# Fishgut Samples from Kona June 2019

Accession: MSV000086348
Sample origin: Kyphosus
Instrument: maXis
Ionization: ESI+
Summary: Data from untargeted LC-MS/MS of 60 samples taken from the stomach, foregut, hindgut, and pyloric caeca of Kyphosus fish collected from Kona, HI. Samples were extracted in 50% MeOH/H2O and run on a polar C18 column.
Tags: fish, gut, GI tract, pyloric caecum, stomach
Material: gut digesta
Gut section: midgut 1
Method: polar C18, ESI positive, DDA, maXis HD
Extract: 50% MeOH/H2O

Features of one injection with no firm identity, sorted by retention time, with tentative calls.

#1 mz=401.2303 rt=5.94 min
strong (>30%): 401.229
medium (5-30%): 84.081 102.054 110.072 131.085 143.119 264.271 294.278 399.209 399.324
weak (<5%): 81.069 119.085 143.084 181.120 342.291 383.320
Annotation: Fragments with one fitting formula: 143.119 C7H15N2O+, 110.072 C5H8N3+, 84.081 C5H10N+. No confident formula. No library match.

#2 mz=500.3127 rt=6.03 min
strong (>30%): 104.108 [C5H14NO+] 184.073 [C5H15NO4P+] 500.315 [C26H47NO6P+ (precursor)]
medium (5-30%): 86.097 [C5H12N+] 91.053 [C7H7+] 105.110 109.101 [C8H13+] 119.088 125.001 131.085 [C10H11+] 147.115 148.004 159.117 [C12H15+] 166.065 [C12H8N+] 185.077 187.147 189.166 201.164 [C15H21+] 213.166 227.179 [C17H23+] 283.281 351.305 399.322 417.342 418.344 449.263 464.286
Annotation: Tentative composition C26H47NO6P+. Another ion of the same compound would help confirm this.

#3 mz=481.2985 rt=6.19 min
strong (>30%): 215.180 [C16H23+] 401.342 [C27H45O2+ (loss of SO3)] 402.345
medium (5-30%): 95.086 [C7H11+] 107.086 [C8H11+] 109.102 [C8H13+] 119.086 [C9H11+] 121.102 [C9H13+] 133.101 [C10H13+] 135.117 [C10H15+] 145.101 [C11H13+] 147.117 [C11H15+] 149.133 [C11H17+] 159.118 [C12H15+] 161.133 [C12H17+] 163.149 [C12H19+] 175.149 [C13H19+] 187.148 [C14H19+] 189.164 [C14H21+] 201.164 [C15H21+] 203.180 [C15H23+] 216.183 217.195 [C16H25+] 229.195 [C17H25+] 243.211 [C18H27+] 257.227 [C19H29+] 291.233 [C19H31O2+] 319.263 [C21H35O2+]
Annotation: C27H45O5S+; most likely C27H48O7S as [M+H-2H2O]+. No structure assigned. Class: Steroids and steroid derivatives.

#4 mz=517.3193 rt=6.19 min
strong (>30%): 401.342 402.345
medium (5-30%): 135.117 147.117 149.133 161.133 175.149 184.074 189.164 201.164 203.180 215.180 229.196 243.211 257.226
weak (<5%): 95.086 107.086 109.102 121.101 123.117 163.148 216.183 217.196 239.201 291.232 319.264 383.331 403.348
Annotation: C27H49O7S+; most likely C27H48O7S as [M+H]+. No structure assigned.

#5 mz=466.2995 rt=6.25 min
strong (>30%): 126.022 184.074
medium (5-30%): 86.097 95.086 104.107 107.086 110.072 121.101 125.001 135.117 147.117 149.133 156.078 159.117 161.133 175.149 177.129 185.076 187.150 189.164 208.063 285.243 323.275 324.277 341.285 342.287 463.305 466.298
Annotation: Fragments with one fitting formula: 161.133 C12H17+, 159.117 C12H15+, 149.133 C11H17+, 147.117 C11H15+, 135.117 C10H15+, 121.101 C9H13+, 107.086 C8H11+, 104.107 C5H14NO+, 95.086 C7H11+, 86.097 C5H12N+. No confident formula. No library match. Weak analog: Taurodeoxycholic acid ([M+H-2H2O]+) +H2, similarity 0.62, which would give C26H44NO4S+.

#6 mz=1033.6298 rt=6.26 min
strong (>30%): 401.342 [C27H45O2+] 481.298
medium (5-30%): 402.345 482.301
weak (<5%): 403.348 483.299 499.308 517.318 518.323
Annotation: Tentative composition C54H97O14S2+.

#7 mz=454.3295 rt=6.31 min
strong (>30%): 104.107 [C5H14NO+] 184.074 [C5H15NO4P+] 454.329 [C22H49NO6P+ (precursor)]
medium (5-30%): 86.097 [C5H12N+] 105.110 125.000 [C2H6O4P+] 166.063 [C5H13NO3P+] 185.077 398.326
weak (<5%): 116.071 [C5H10NO2+] 158.081 380.316
Annotation: Likely the lipid LPC O-14:0 (C22H48NO6P, [M+H]+).

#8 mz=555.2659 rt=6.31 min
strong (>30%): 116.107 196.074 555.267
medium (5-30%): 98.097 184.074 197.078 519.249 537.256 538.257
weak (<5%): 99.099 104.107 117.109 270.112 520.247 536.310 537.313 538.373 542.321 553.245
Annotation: Losses from the precursor: H2O to 537.256. Fragments with one fitting formula: 116.107 C6H14NO+, 98.097 C6H12N+. Tentative formulas, best first: C25H39N4O10+ (65% of fragment height). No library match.

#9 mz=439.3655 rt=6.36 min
strong (>30%): 158.093 [C6H12N3O2+] 175.119 [C6H15N4O2+] 439.365 [C24H47N4O3+ (precursor)]
medium (5-30%): 112.087 [C5H10N3+] 115.087 [C5H11N2O+] 116.071 [C5H10NO2+] 130.099 [C5H12N3O+] 380.317 [C23H42NO3+ (loss of CH5N3)] 381.322 422.337 [C24H44N3O3+ (loss of NH3)]
weak (<5%): 95.087 [C7H11+] 97.101 [C7H13+] 109.102 [C8H13+] 113.073 114.103 [C5H12N3+] 117.075 121.100 135.116 149.134 157.109 159.096 168.078 176.122 184.076 265.254 336.329 379.328 423.341
Annotation: Tentatively the lipid FA 18:1 amide of arginine (C24H46N4O3, [M+H]+).

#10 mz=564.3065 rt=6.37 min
strong (>30%): 505.233 [C25H39NaO7P+ (loss of C3H9N)] 506.237 561.284
medium (5-30%): 86.097 [C5H12N+] 104.108 [C5H14NO+] 122.028 142.939 146.982 [C2H5NaO4P+] 164.038 184.073 187.149 [C14H19+] 349.289 350.294 367.299 368.302 507.240 562.289 564.304 [C28H48NNaO7P+ (precursor)]
weak (<5%): 159.118 161.132 [C12H17+] 173.133 175.148 185.133 201.164 359.258 381.242 461.208 512.323
Annotation: Likely the lipid LPC 20:5 (C28H48NO7P, [M+Na]+).

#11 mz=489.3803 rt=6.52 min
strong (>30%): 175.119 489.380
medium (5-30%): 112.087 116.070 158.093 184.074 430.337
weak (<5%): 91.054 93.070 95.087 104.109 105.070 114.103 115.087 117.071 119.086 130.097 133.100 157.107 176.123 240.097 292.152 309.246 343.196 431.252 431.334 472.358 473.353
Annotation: Fragments with one fitting formula: 158.093 C6H12N3O2+, 119.086 C9H11+, 116.070 C5H10NO2+, 115.087 C5H11N2O+, 114.103 C5H12N3+, 112.087 C5H10N3+, 105.070 C8H9+, 93.070 C7H9+, 91.054 C7H7+. No confident formula. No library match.

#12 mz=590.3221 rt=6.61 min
strong (>30%): 104.107 [C5H14NO+] 531.248 [C27H41NaO7P+ (loss of C3H9N)] 532.252
medium (5-30%): 146.982 [C2H5NaO4P+] 385.275 [C25H37O3+] 407.256 533.254 590.322 [C30H50NNaO7P+ (precursor)]
weak (<5%): 86.097 105.110 487.222
Annotation: Tentatively the lipid LPC 22:6 (C30H50NO7P, [M+Na]+).

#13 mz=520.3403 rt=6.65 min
strong (>30%): 146.982 184.074 [C5H15NO4P+] 313.274 [C19H37O3+]
medium (5-30%): 86.097 [C5H12N+] 104.107 [C5H14NO+] 185.077 314.278 459.249 460.252 518.322 520.339 [C26H51NO7P+ (precursor)]
weak (<5%): 125.000 [C2H6O4P+] 164.993 337.275 502.329 [C26H49NO6P+ (loss of H2O)]
Annotation: Tentatively the lipid LPC 18:2 (C26H50NO7P, [M+H]+).

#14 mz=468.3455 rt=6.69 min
strong (>30%): 104.107 [C5H14NO+] 184.074 [C5H15NO4P+] 468.345 [C23H51NO6P+ (precursor)]
medium (5-30%): 86.097 [C5H12N+] 105.111 125.000 [C2H6O4P+]
weak (<5%): 166.063 185.079 466.330
Annotation: Tentatively the lipid LPC O-15:0 (C23H50NO6P, [M+H]+).

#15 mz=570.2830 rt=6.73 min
strong (>30%): 184.074 [C5H15NO4P+]
medium (5-30%): 88.040 [C3H6NO2+] 98.985 [H4O4P+] 104.107 [C5H14NO+] 131.086 [C10H11+] 145.102 [C11H13+] 155.011 [C3H8O5P+] 173.021 [C3H10O6P+] 185.078 385.274 [C25H37O3+] 386.278 568.338
weak (<5%): 86.097 91.054 93.070 105.070 106.050 [C3H8NO3+] 107.086 117.070 119.086 [C9H11+] 125.000 [C2H6O4P+] 133.102 147.117 157.102 159.117 171.117 185.133 398.268
Annotation: Likely the lipid LPS 22:6 (C28H44NO9P, [M+H]+).

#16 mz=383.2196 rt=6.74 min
strong (>30%): 383.220 [C22H32NaO4+ (precursor)]
medium (5-30%): 95.086 [C7H11+] 261.108
weak (<5%): 105.070 [C8H9+]
Annotation: The ion is C22H32NaO4+.
Structure candidates for C22H32O4 [M+Na]+, most likely first: 0.22 bis(7,7-dimethyl-6-bicyclo[3.2.0]heptanyl) but-2-enedioate, CC1(C)C2CCCC2C1OC(=O)C=CC(=O)OC1C2CCCC2C1(C)C | 0.78 other

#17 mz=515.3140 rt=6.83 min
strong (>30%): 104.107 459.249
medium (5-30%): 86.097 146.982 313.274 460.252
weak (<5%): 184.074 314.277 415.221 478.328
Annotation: Fragments with one fitting formula: 104.107 C5H14NO+, 86.097 C5H12N+. No confident formula. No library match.

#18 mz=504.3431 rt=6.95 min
strong (>30%): 445.269 [C21H43NaO6P+ (loss of C3H9N)]
medium (5-30%): 104.107 [C5H14NO+] 146.982 [C2H5NaO4P+] 446.272 504.342 [C24H52NNaO6P+ (precursor)]
weak (<5%): 86.097 [C5H12N+] 184.074 447.275
Annotation: Tentatively the lipid LPC O-16:0 (C24H52NO6P, [M+Na]+).

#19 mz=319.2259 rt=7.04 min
strong (>30%): 151.112 [C10H15O+]
medium (5-30%): 122.071 152.115 179.144 [C12H19O+] 319.225 [C20H31O3+ (precursor)]
weak (<5%): 79.055 91.056 95.085 105.070 107.049 109.066 109.102 119.087 123.081 131.086 133.100 161.096 165.125 174.137 175.151 303.229
Annotation: Tentative composition C20H31O3+. The call may need more than this one scan.
